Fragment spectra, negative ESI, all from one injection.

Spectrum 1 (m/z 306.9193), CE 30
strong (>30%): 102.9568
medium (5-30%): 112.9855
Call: Reads as inorganic or metal-containing ion. RT 513 s.

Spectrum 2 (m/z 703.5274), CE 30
strong (>30%): 127.0513 [C5H7N2O2-] 145.0619 [C5H9N2O3-] 703.5269 [C41H71N2O7- (precursor)]
medium (5-30%): 112.9853 279.2330 [C18H31O2-] 281.2491 [C18H33O2-] 311.2234 [C18H31O4-] 385.3133 [C26H41O2-] 421.2697 [C23H37N2O5-] 423.2868 [C23H39N2O5-] 439.2835 [C23H39N2O6-] 508.4273 685.5159 [C41H69N2O6- loss of H2O]
weak (<5%): 88.9770 109.0404 [C5H5N2O-] 369.1571 [C21H23NO5-•] 398.7269
Call: Best ion formula, uncertain: C41H71N2O7-. RT 514 s.

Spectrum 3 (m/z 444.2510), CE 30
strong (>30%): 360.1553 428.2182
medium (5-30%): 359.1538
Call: Ranked ion formulas (unconfirmed): C24H34N3O5- (72% of fragment height). If right, neutral C24H35N3O5, [M-H]-. Under C24H34N3O5-: peaks explained: 428.2182 C23H30N3O5-, 360.1553 C18H22N3O5-. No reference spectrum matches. RT 514 s.

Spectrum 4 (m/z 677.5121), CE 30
strong (>30%): 145.0615 [C5H9N2O3-] 677.5115 [C39H69N2O7- (precursor)]
medium (5-30%): 127.0510 [C5H7N2O2-] 165.1162 [C10H15NO-•] 176.8056 241.1602 [C17H21O-] 255.2332 [C16H31O2-] 267.9593 327.2177 [C18H31O5-] 352.7768 546.5248 [C36H68NO2-] 613.2339
Call: Ion C39H69N2O7-, likely [M-H]- of C39H70N2O7; structure open. Class: Carboxylic acids and derivatives. A better scan would help confirm this. RT 514 s.

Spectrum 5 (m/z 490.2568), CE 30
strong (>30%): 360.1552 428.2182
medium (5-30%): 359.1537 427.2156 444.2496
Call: Ranked ion formulas (unconfirmed): C25H36N3O7- (92% of fragment height). Under C25H36N3O7-: assigned ions: 444.2496 C24H34N3O5-, 428.2182 C23H30N3O5-, 360.1552 C18H22N3O5-. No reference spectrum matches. RT 514 s.

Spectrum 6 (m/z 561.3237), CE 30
strong (>30%): 493.3360
medium (5-30%): 311.2956 [C20H39O2-]
Call: Tentatively beta-Sitosteryl sulfate, CCC(CCC(C)C1CCC2C3CC=C4CC(OS(=O)(=O)O)CCC4(C)C3CCC12C)C(C)C or a related isomer (C29H50O4S, [M-H+HCOONa]-). This ion alone may not settle the call. RT 516 s.

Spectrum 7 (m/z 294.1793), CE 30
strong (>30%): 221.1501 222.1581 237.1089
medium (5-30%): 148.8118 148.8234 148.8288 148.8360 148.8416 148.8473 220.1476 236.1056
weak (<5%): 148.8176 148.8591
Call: The ion is C17H25O4-. What was isolated is the M+1 isotope of that ion. RT 516 s.

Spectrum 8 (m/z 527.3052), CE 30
strong (>30%): 311.2957 [C20H39O2-] 527.3050 [C28H47O7S- (precursor)]
weak (<5%): 79.9571 102.9566
Call: Ion C28H47O7S-, likely [M-H]- of C28H48O7S; structure open. RT 517 s.

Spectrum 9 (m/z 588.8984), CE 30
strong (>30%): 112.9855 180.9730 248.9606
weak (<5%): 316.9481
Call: Reads as inorganic or metal-containing ion. RT 517 s.

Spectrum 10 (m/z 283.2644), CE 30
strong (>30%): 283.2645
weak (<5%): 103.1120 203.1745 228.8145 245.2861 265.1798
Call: The ion is C18H35O2-. RT 518 s.

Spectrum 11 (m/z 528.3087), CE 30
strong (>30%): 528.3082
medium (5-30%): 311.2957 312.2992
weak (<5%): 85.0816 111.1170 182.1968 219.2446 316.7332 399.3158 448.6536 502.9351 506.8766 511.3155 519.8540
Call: Best ion formula, uncertain: C28H47O7S-. What was isolated is the M+1 isotope of that ion. RT 518 s.

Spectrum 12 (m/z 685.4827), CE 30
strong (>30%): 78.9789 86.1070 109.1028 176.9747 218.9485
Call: Best ion formula, uncertain: C38H70O8P-. Much of the strong signal is not assigned to this ion. RT 519 s.

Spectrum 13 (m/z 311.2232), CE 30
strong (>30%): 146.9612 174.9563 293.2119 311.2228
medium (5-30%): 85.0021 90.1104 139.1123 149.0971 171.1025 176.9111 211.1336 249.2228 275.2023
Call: Best ion formula, uncertain: C18H31O4-. RT 519 s.

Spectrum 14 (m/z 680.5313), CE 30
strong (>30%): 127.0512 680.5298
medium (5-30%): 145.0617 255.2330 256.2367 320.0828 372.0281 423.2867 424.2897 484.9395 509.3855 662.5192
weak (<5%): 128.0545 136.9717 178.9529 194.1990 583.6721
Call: The ion is C39H71N2O7-. Class: Carboxylic acids and derivatives. What was isolated is the M+1 isotope of that ion. RT 519 s.

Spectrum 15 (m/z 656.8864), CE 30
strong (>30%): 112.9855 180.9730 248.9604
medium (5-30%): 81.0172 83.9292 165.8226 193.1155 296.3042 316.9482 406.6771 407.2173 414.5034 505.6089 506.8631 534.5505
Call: Reads as inorganic or metal-containing ion. RT 520 s.

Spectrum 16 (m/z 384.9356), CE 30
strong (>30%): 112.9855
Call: Likely salt cluster ion: C6O6F9Na2-. RT 521 s.

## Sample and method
Species: Helicoverpa armigera
Instrument: Thermo Fusion Tribrid Orbitrap
Preparation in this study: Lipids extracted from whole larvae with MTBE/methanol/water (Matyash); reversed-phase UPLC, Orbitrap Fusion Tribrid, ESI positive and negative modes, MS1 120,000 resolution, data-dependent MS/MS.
Time: mid response (12-24 h)
Medium: artificial diet
Method: negative mode
Material: whole larvae
Treatment: artificial diet (control)
Project: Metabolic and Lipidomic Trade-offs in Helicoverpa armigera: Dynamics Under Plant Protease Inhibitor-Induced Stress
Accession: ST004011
